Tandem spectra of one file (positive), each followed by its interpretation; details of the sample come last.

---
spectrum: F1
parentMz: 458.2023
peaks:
  95.011: 1
  113.023: 2
  123.084: 2
  127.077: 1
  141.017: 10
  151.076: 100  # C9H11O2+
  152.079: 9
  153.083: 1
  159.026: 2
  175.075: 4
  180.083: 2
  207.091: 12
  208.096: 2
  223.087: 4
  229.121: 3
  235.095: 1
  247.134: 22
  248.135: 2
  263.127: 1
  265.143: 7  # C15H21O4+
  279.157: 2
  344.114: 1
ID: Ion C21H32NO10+, likely [M+NH4]+ of C21H28O10; structure open. A better scan would help confirm this. RT 3.6 min.
Chance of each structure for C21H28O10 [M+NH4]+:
- 0.15 gamma-CEHC glucuronide, Cc1c(OC2OC(C(=O)O)C(O)C(O)C2O)cc2c(c1C)OC(C)(CCC(=O)O)CC2
- 0.85 something else

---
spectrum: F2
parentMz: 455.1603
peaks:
  141.020: 4
  151.076: 52
  169.054: 4
  180.081: 10  # C13H10N+
  190.067: 6
  192.079: 6  # C8H15ClNO2+
  196.077: 7  # C13H10NO+
  206.084: 6
  207.092: 100  # C14H11N2+
  208.094: 16
  223.087: 41  # C14H11N2O+
  224.090: 8
  235.099: 16  # C14H11N4+
  247.132: 9
  251.092: 5  # C8H16ClN4O3+
  258.101: 5  # C11H17ClN3O2+
  276.159: 5
  294.102: 5  # C20H12N3+
  311.129: 5
  347.107: 6  # C20H16ClN4+
  376.118: 5  # C17H19ClN5O3+ (C5H5N lost)
  391.133: 5
ID: Ion C22H24ClN6O3+, likely [M+H]+ of C22H23ClN6O3; structure open. A better scan would help confirm this. RT 3.7 min.

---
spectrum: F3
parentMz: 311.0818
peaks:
  85.029: 3
  92.050: 22  # C6H6N+
  93.073: 3
  105.070: 3
  108.045: 39  # C6H6NO+
  109.048: 3
  127.049: 4
  131.087: 3
  154.061: 15  # C6H8N3O2+
  155.070: 11  # C8H11O3+
  156.011: 40  # C6H6NO2S+
  156.077: 100  # C6H10N3O2+
  157.016: 6
  157.081: 3
  159.114: 3
  173.058: 8
  189.091: 2
  218.025: 9
  230.079: 4
  245.106: 10
  246.113: 3
  311.082: 18  # C12H15N4O4S+ precursor
ID: [M+H]+ of C12H14N4O4S, probably Sulfadimethoxine, COc1cc(NS(=O)(=O)c2ccc(N)cc2)nc(OC)n1. RT 3.7 min.
Chance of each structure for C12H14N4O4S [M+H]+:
- 0.79 Sulfadimethoxine, COc1cc(NS(=O)(=O)c2ccc(N)cc2)nc(OC)n1
- 0.09 sulphamoprine, COc1cc(OC)nc(NS(=O)(=O)c2ccc(N)cc2)n1
- 0.05 Sulfadoxine, COc1ncnc(NS(=O)(=O)c2ccc(N)cc2)c1OC
- 0.07 something else

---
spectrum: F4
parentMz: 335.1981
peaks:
  130.067: 6
  133.103: 7
  180.079: 11
  205.077: 10  # C14H9N2+
  206.084: 13  # C14H10N2+•
  207.092: 100  # C14H11N2+
  208.094: 17
  233.116: 5
ID: [M+H]+ of C19H22N6, probably CN1CCN(Cc2ccc(-c3ccccc3-c3nn[nH]n3)cc2)CC1. RT 3.7 min.
Chance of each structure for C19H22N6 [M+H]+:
- 0.73 CN1CCN(Cc2ccc(-c3ccccc3-c3nn[nH]n3)cc2)CC1
- 0.03 CCCCC(N)=NCc1ccc(-c2ccccc2-c2nn[nH]n2)cc1
- 0.24 something else

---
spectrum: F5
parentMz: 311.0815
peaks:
  80.051: 3
  85.028: 3
  91.054: 3
  92.050: 25  # C6H6N+
  93.069: 5  # C7H9+
  105.072: 3
  108.044: 43  # C6H6NO+
  109.047: 4
  127.050: 5  # C5H7N2O2+
  140.046: 4
  141.054: 5  # C7H9O3+
  154.064: 7
  155.067: 5
  156.011: 55  # C6H6NO2S+
  156.077: 100  # C6H10N3O2+
  157.078: 11
  173.058: 7
  175.075: 3
  218.022: 12  # C6H8N3O4S+ (C6H7N lost)
  230.079: 6
  245.102: 9
  311.082: 18  # C12H15N4O4S+ precursor
ID: [M+H]+ of C12H14N4O4S, probably Sulfadimethoxine, COc1cc(NS(=O)(=O)c2ccc(N)cc2)nc(OC)n1. Class: Benzene and substituted derivatives. RT 3.7 min.
Chance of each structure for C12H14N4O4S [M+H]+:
- 0.78 Sulfadimethoxine, COc1cc(NS(=O)(=O)c2ccc(N)cc2)nc(OC)n1
- 0.09 sulphamoprine, COc1cc(OC)nc(NS(=O)(=O)c2ccc(N)cc2)n1
- 0.05 Sulfadoxine, COc1ncnc(NS(=O)(=O)c2ccc(N)cc2)c1OC
- 0.08 something else

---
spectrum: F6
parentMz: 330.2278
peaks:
  67.055: 4  # C5H7+
  85.030: 9
  85.065: 4
  93.070: 2
  109.102: 100  # C8H13+
  110.104: 6
  125.095: 2
  127.112: 35  # C8H15O+
  129.079: 2
  133.101: 4
  144.102: 14  # C7H14NO2+
  145.050: 3
  145.102: 2
  161.093: 3
  171.118: 2
  197.955: 3
  253.149: 2
  253.197: 2
  271.154: 5  # C14H23O5+ (C3H9N lost)
  271.203: 2
  272.160: 3
  330.228: 36  # C17H32NO5+ precursor
ID: Ion C17H32NO5+, likely [M+H]+ of C17H31NO5; structure open. RT 3.8 min.

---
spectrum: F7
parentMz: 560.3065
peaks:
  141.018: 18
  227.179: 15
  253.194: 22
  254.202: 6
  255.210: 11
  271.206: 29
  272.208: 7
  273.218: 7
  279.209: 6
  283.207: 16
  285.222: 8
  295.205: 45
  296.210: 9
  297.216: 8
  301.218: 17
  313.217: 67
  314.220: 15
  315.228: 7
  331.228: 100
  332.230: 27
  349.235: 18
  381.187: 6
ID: Ion C27H46NO11+, likely [M+NH4]+ of C27H42O11; structure open. RT 3.8 min.

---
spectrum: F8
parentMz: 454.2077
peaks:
  86.097: 15  # C5H12N+
  112.076: 2
  149.060: 4  # C9H9O2+
  168.139: 4  # C10H18NO+
  169.053: 3
  192.080: 2
  193.087: 4  # C11H13O3+
  194.074: 2
  195.091: 2
  196.076: 5  # C13H10NO+
  207.091: 18
  208.075: 4
  208.092: 3
  222.079: 2
  223.087: 43
  224.089: 6
  251.092: 6  # C13H15O5+
  260.165: 2
  278.176: 100  # C16H24NO3+
  279.179: 20
  280.181: 2
  391.132: 2
ID: Ion C22H32NO9+, likely [M+H]+ of C22H31NO9; structure open. RT 3.8 min.
Chance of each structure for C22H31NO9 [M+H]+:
- 0.11 O=C(O)C1OC(Oc2cc(CCCCC(=O)N3CCCCC3)ccc2O)C(O)C(O)C1O (in silico)
- 0.09 O=C(O)C1OC(Oc2ccc(CCCCC(=O)N3CCCCC3)cc2O)C(O)C(O)C1O (in silico)
- 0.80 something else

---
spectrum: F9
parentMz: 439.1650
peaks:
  124.076: 3
  151.087: 2
  169.053: 3
  178.076: 2
  180.081: 9  # C13H10N+
  181.084: 1
  187.064: 1
  190.065: 3
  191.072: 1
  192.080: 12  # C14H10N+
  193.084: 2
  205.076: 3
  206.084: 7
  207.092: 100  # C14H11N2+
  208.095: 15
  209.099: 1
  235.098: 7  # C14H11N4+
  258.103: 2
  322.135: 1
  339.161: 1
  375.138: 3
  377.131: 2
ID: [M+H]+ of C22H23ClN6O2; a weak lead is CC(O)CCc1nc(Cl)c(CO)n1Cc1ccc(-c2ccccc2-c2nn[nH]n2)cc1 or something close to it. RT 3.9 min.
Chance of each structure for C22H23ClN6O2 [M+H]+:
- 0.41 CC(O)CCc1nc(Cl)c(CO)n1Cc1ccc(-c2ccccc2-c2nn[nH]n2)cc1
- 0.06 CCCC(O)c1nc(Cl)c(CO)n1Cc1ccc(-c2ccccc2-c2nn[nH]n2)cc1
- 0.53 something else

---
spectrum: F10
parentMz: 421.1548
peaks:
  133.100: 6
  141.021: 5  # C6H6ClN2+
  151.079: 4
  153.066: 4
  178.072: 4
  179.073: 6
  180.079: 9
  190.064: 8  # C14H8N+
  192.072: 10
  193.124: 7
  205.075: 5
  206.084: 15  # C14H10N2+•
  207.093: 100
  208.095: 13
  221.066: 4
  235.096: 12
  245.115: 7  # C11H13N6O+
  258.103: 4  # C17H12N3+
  278.177: 6
  279.174: 5
ID: [M+H]+ of C22H21ClN6O, probably Losartan Carboxaldehyde, CCCCc1nc(Cl)c(C=O)n1Cc1ccc(-c2ccccc2-c2nn[nH]n2)cc1. RT 3.9 min.
Chance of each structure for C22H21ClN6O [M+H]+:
- 0.81 Losartan Carboxaldehyde, CCCCc1nc(Cl)c(C=O)n1Cc1ccc(-c2ccccc2-c2nn[nH]n2)cc1
- 0.19 something else

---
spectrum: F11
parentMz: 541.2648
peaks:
  135.081: 7  # C9H11O+
  135.117: 9  # C10H15+
  147.118: 10
  149.132: 11  # C11H17+
  159.120: 8
  241.158: 9  # C17H21O+
  243.173: 14
  245.188: 7
  253.199: 13
  254.203: 8
  269.191: 24
  271.208: 27
  281.189: 10  # C20H25O+
  285.185: 8  # C19H25O2+
  299.201: 22  # C20H27O2+
  311.200: 36  # C21H27O2+
  317.211: 8  # C20H29O3+
  329.211: 100  # C21H29O3+
  330.215: 30
  333.243: 7  # C21H33O3+
  347.221: 67  # C21H31O4+
  348.226: 21
ID: [M+H]+ of C27H40O11; a weak lead is CC12CCC(OC3OC(C(=O)O)C(O)C(O)C3O)CC1CCC1C2C(=O)CC2(C)C1CCC2(O)C(=O)CO or something close to it. Class: Steroids and steroid derivatives. RT 4.1 min.
Chance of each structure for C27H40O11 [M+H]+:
- 0.33 CC12CCC(OC3OC(C(=O)O)C(O)C(O)C3O)CC1CCC1C2C(=O)CC2(C)C1CCC2(O)C(=O)CO
- 0.23 CC12CCC(O)CC1CCC1C2C(=O)CC2(C)C1CCC2(O)C(=O)COC1OC(C(=O)O)C(O)C(O)C1O
- 0.44 something else

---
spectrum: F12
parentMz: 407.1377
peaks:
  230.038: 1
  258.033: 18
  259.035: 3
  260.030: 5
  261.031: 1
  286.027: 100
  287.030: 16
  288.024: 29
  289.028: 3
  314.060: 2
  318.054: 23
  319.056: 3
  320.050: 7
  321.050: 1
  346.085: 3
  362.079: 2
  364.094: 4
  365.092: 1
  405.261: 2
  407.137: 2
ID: C20H23ClN2O5, seen as [M+H]+; assigned to Amlodipine metabolite M9, CCOC(=O)c1c(COCCN)nc(C)c(C(=O)OC)c1-c1ccccc1Cl. Some main peaks are unassigned, so the spectrum may be mixed. RT 4.1 min.

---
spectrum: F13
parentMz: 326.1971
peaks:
  85.029: 36  # C4H5O2+
  86.032: 3
  95.082: 2
  109.026: 3
  121.064: 3
  144.104: 7
  165.091: 74  # C10H13O2+
  166.093: 6
  167.089: 7
  169.096: 2
  183.103: 100
  184.106: 5
  201.110: 2
  267.123: 15  # C14H19O5+ (C3H9N lost)
  268.123: 3
  326.199: 10  # C17H28NO5+ precursor
ID: Ion formula probably C17H28NO5+. This spectrum alone may not be enough to confirm it. RT 4.2 min.

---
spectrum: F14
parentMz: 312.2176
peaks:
  67.055: 6  # C5H7+
  81.070: 5  # C6H9+
  85.029: 100  # C4H5O2+
  95.051: 5
  95.086: 6  # C7H11+
  105.071: 4
  107.083: 4
  109.101: 47  # C8H13+
  110.105: 7
  121.100: 7  # C9H13+
  123.080: 5  # C8H11O+
  133.100: 8
  144.101: 12  # C7H14NO2+
  145.100: 7
  147.080: 6
  253.141: 14
  312.219: 21  # C17H30NO4+ precursor
ID: Ion formula C17H30NO4+; adduct and structure open. A better scan would help confirm this. RT 4.2 min.

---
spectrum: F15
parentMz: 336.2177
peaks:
  81.071: 4
  85.029: 100  # C4H5O2+
  86.033: 6
  91.055: 8  # C7H7+
  93.069: 3
  105.070: 17  # C8H9+
  107.086: 6  # C8H11+
  119.086: 12  # C9H11+
  129.073: 4
  133.065: 8  # C9H9O+
  133.101: 4  # C10H13+
  144.103: 17  # C7H14NO2+
  145.101: 3
  147.117: 45  # C11H15+
  148.121: 7
  151.079: 3
  157.049: 9  # C7H9O4+
  157.105: 3
  175.113: 12  # C12H15O+
  193.049: 7  # C10H9O4+
  277.144: 19  # C16H21O4+ (C3H9N lost)
  336.218: 36  # C19H30NO4+ precursor
ID: A weak lead: CAR 12:4, C19H29NO4, [M+H]+. RT 4.2 min.

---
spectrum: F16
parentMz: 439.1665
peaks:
  133.102: 3
  153.070: 4  # C12H9+
  169.052: 5  # C8H10ClN2+
  178.076: 4
  180.083: 20
  189.164: 5  # C14H21+
  190.066: 8  # C14H8N+
  192.080: 12  # C14H10N+
  197.192: 10
  198.192: 4
  206.085: 10  # C13H15Cl+•
  207.092: 100  # C14H11N2+
  207.173: 5
  208.096: 17
  225.187: 5
  226.195: 3
  235.097: 11  # C14H11N4+
  241.077: 4
  258.102: 7  # C17H12N3+
  339.164: 6
  375.139: 6
  376.137: 3
ID: [M+H]+ of C22H23ClN6O2; a weak lead is CC(O)CCc1nc(Cl)c(CO)n1Cc1ccc(-c2ccccc2-c2nn[nH]n2)cc1 or something close to it. RT 4.4 min.
Chance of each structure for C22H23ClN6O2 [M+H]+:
- 0.41 CC(O)CCc1nc(Cl)c(CO)n1Cc1ccc(-c2ccccc2-c2nn[nH]n2)cc1
- 0.06 CCCC(O)c1nc(Cl)c(CO)n1Cc1ccc(-c2ccccc2-c2nn[nH]n2)cc1
- 0.53 something else

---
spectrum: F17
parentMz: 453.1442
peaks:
  131.071: 7  # C6H11O3+
  142.939: 6
  168.083: 13
  189.128: 5  # C13H17O+
  190.067: 8
  194.076: 8
  195.093: 11  # C12H16Cl+
  196.076: 37  # C13H10NO+
  199.170: 5
  203.057: 7  # C9H7N4O2+
  205.077: 12  # C14H9N2+
  206.062: 19  # C11H11ClN2+•
  207.066: 8
  207.092: 30  # C14H11N2+
  208.065: 5
  222.080: 12  # C11H13ClN3+
  223.087: 100  # C14H11N2O+
  224.091: 22
  235.098: 5  # C14H11N4+
  251.093: 24  # C14H11N4O+
  257.186: 5
  279.158: 6
ID: [M+H]+ of C22H21ClN6O3; a weak lead is CCCCc1nc(Cl)c(C(=O)O)n1Cc1ccc(-c2ccc(O)cc2-c2nn[nH]n2)cc1 or something close to it. Class: Benzene and substituted derivatives. RT 4.6 min.
Chance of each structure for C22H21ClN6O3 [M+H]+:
- 0.09 CCCCc1nc(Cl)c(C(=O)O)n1Cc1ccc(-c2ccccc2-c2nn[nH]n2)c(O)c1 (in silico)
- 0.08 CCCCc1nc(Cl)c(C(=O)O)n1Cc1ccc(-c2ccc(O)cc2-c2nn[nH]n2)cc1
- 0.04 CCCCc1nc(Cl)c(C(=O)O)n1Cc1ccc(-c2cc(O)ccc2-c2nn[nH]n2)cc1 (in silico)
- 0.79 something else

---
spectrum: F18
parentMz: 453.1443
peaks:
  167.075: 1
  168.081: 11  # C12H10N+
  169.066: 3
  177.070: 2
  178.066: 4  # C13H8N+
  179.059: 2
  183.068: 1
  194.073: 27  # C11H13ClN+
  195.091: 13  # C13H11N2+
  196.076: 28  # C13H10NO+
  197.080: 4
  203.058: 2
  205.077: 19  # C14H9N2+
  206.060: 14  # C14H8NO+
  207.067: 4  # C12H7N4+
  208.066: 4
  221.070: 2
  222.079: 12  # C11H13ClN3+
  223.087: 100  # C14H11N2O+
  224.090: 16
  251.094: 31  # C14H11N4O+
  252.096: 5
ID: [M+H]+ of C22H21ClN6O3; a weak lead is CCCCc1nc(Cl)c(C(=O)O)n1Cc1ccc(-c2ccc(O)cc2-c2nn[nH]n2)cc1 or something close to it. RT 4.7 min.
Chance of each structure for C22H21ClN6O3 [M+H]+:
- 0.09 CCCCc1nc(Cl)c(C(=O)O)n1Cc1ccc(-c2ccccc2-c2nn[nH]n2)c(O)c1 (in silico)
- 0.08 CCCCc1nc(Cl)c(C(=O)O)n1Cc1ccc(-c2ccc(O)cc2-c2nn[nH]n2)cc1
- 0.04 CCCCc1nc(Cl)c(C(=O)O)n1Cc1ccc(-c2cc(O)ccc2-c2nn[nH]n2)cc1 (in silico)
- 0.79 something else

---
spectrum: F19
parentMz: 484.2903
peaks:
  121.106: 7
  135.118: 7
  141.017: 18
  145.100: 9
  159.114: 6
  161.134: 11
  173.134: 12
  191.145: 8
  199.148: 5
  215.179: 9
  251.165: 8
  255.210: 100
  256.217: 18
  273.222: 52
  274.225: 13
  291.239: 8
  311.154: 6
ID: Ion formula probably C25H42NO8+. Another ion of the same compound would help confirm this. RT 4.8 min.

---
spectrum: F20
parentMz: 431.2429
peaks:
  93.069: 4
  95.086: 4  # C7H11+
  105.070: 8  # C8H9+
  107.086: 9  # C8H11+
  117.070: 5  # C9H9+
  119.085: 7  # C9H11+
  131.085: 5  # C10H11+
  133.102: 11  # C10H13+
  135.116: 7
  145.101: 64  # C11H13+
  146.106: 9
  147.117: 24  # C11H15+
  159.117: 26  # C12H15+
  161.134: 56
  162.135: 10
  173.133: 7  # C13H17+
  187.148: 4  # C14H19+
  199.150: 6
  255.211: 100  # C19H27+
  256.215: 21
  257.215: 4
  431.240: 7  # C25H35O6+ precursor
ID: Likely Androsterone glucuronide, CC12CCC3C(CCC4CC(OC5OC(C(=O)O)C(O)C(O)C5O)CCC43C)C1CCC2=O or a close isomer (C25H38O8, [M+H-2H2O]+). Class: Steroids and steroid derivatives. RT 4.8 min.
Chance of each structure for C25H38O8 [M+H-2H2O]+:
- 0.81 Androsterone glucuronide, CC12CCC3C(CCC4CC(OC5OC(C(=O)O)C(O)C(O)C5O)CCC43C)C1CCC2=O
- 0.06 5alpha-dihydrotestosterone 17-O-(beta-glucuronate), CC12CCC(=O)CC1CCC1C2CCC2(C)C(OC3OC(C(=O)O)C(O)C(O)C3O)CCC12
- 0.13 something else

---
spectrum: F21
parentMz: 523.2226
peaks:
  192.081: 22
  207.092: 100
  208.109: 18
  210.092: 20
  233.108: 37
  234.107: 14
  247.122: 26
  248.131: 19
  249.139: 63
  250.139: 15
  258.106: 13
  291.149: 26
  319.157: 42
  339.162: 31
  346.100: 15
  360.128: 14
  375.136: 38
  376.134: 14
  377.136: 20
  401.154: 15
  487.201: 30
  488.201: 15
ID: Precursor loses 2 H2O to 487.201. Tentative formulas, best first: C24H35N4O7S+ 0.10. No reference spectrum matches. RT 4.8 min.

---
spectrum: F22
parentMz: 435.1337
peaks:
  123.041: 4
  140.048: 5  # C4H11ClNO2+
  153.072: 7
  178.084: 6
  180.081: 30  # C13H10N+
  181.084: 5
  190.066: 23  # C14H8N+
  191.073: 8
  192.066: 9  # C5H11ClN5O+
  201.045: 4
  206.082: 7
  207.092: 100  # C14H11N2+
  208.096: 13
  235.101: 15
  236.100: 7
  433.260: 10
ID: Ion C22H20ClN6O2+, likely [M+H]+ of C22H19ClN6O2; structure open. RT 4.9 min.

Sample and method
Source: Homo sapiens
Instrument: maXis
Treatment: storage in fridge for 24 hours
Material: urine
Title: Urine Storage Study 5.16.22
